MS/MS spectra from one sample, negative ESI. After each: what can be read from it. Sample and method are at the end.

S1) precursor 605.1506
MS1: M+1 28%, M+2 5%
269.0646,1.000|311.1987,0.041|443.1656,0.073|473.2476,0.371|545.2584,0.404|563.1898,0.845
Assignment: Ion formula probably C28H29O15-. This scan alone may not settle the call. Some main peaks are unassigned, so the spectrum may be mixed. Eluted at 58.3 min. CE 35.

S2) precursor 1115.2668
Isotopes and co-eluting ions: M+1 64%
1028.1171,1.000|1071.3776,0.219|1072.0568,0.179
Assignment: Ion formula probably C54H51O26-. This ion alone may not settle the call. Some main peaks are unassigned, so the spectrum may be mixed. Eluted at 58.3 min. CE 35.

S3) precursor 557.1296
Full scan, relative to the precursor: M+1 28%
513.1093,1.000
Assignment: Ion formula probably C27H25O13-. This scan alone may not settle the call. Some main peaks are unassigned, so the spectrum may be mixed. Eluted at 58.3 min. CE 35.

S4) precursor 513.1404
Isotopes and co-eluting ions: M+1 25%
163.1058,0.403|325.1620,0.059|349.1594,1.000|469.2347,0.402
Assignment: Ion formula C26H25O11-; adduct and structure open. This scan alone may not settle the call. Some main peaks are unassigned, so the spectrum may be mixed. Eluted at 58.3 min. CE 35.

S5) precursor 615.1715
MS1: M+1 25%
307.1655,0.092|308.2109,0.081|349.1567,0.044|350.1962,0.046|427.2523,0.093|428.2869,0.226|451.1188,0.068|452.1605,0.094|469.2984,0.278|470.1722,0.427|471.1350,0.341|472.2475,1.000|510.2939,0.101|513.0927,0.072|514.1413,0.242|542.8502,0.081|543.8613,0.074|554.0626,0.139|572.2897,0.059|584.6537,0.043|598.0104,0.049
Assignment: Ion formula C30H31O14-; adduct and structure open. This scan alone may not settle the call. Some main peaks are unassigned, so the spectrum may be mixed. Eluted at 58.3 min. CE 35.

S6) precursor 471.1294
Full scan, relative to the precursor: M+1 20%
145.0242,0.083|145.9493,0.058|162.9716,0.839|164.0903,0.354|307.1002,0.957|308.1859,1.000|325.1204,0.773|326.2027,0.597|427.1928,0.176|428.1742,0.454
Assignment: Ion formula C24H23O10-; adduct and structure open. This scan alone may not settle the call. Some main peaks are unassigned, so the spectrum may be mixed. Eluted at 58.4 min. CE 35.

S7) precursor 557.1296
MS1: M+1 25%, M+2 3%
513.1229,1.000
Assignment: Ion formula probably C27H25O13-. This scan alone may not settle the call. Some main peaks are unassigned, so the spectrum may be mixed. Eluted at 58.4 min. CE 35.

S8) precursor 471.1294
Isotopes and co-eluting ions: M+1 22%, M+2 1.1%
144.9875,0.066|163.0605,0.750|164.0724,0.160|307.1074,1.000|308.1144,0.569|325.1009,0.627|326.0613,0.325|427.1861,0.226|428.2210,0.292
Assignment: Ion formula C24H23O10-; adduct and structure open. This scan alone may not settle the call. Some main peaks are unassigned, so the spectrum may be mixed. Eluted at 58.4 min. CE 35.

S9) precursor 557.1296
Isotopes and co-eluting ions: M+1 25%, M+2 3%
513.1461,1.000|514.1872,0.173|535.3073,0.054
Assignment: Ion formula probably C27H25O13-. This scan alone may not settle the call. Eluted at 58.4 min. CE 35.

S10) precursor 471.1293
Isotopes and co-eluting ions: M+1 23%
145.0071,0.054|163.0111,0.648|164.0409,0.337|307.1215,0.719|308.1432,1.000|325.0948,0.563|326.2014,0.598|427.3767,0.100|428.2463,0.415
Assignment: Ion formula C24H23O10-; adduct and structure open. This scan alone may not settle the call. Eluted at 58.4 min. CE 35.

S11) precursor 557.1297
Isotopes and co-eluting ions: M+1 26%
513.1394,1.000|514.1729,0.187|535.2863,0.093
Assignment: Likely formula C27H26O13 ([M-H]-, ion C27H25O13-). This scan alone may not settle the call. Confidence 0.70. Eluted at 58.4 min. CE 35.
Peaks:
  513.1394 C26H25O11-

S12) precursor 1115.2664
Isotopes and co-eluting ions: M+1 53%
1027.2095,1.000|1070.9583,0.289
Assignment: Ion formula probably C54H51O26-. This ion alone may not settle the call. Eluted at 58.4 min. CE 35.

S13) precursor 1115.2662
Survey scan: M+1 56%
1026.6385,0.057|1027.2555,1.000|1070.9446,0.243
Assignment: Ion formula probably C54H51O26-. This ion alone may not settle the call. Confidence 0.73. Eluted at 58.5 min. CE 35.
Peaks:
  1027.2555 C51H47O23-

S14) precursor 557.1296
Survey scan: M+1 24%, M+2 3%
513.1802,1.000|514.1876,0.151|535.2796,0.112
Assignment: Ion formula probably C27H25O13-. This scan alone may not settle the call. Some main peaks are unassigned, so the spectrum may be mixed. Eluted at 58.5 min. CE 35.

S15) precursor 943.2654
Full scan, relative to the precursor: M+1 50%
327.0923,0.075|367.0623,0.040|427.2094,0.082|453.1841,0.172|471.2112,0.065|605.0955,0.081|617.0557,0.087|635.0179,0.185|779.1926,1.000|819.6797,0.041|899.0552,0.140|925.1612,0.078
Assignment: Ion formula C48H47O20-; adduct and structure open. This ion alone may not settle the call. Eluted at 58.5 min. CE 35.

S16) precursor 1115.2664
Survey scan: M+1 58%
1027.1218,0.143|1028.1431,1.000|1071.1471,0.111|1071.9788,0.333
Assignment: Ion formula probably C54H51O26-. This ion alone may not settle the call. Eluted at 58.5 min. CE 35.

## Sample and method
Listed for the study as a whole: Petroselinum crispum, blank sample
Acquired on: LTQ-FT (Thermo Fisher Scientific)
Sample: organism: Petroselinum crispum; tissue: shoot; cultivar: Paramount; treatment: greenhouse grown, 34S labeled
Dataset: LC-MS analysis of parsley
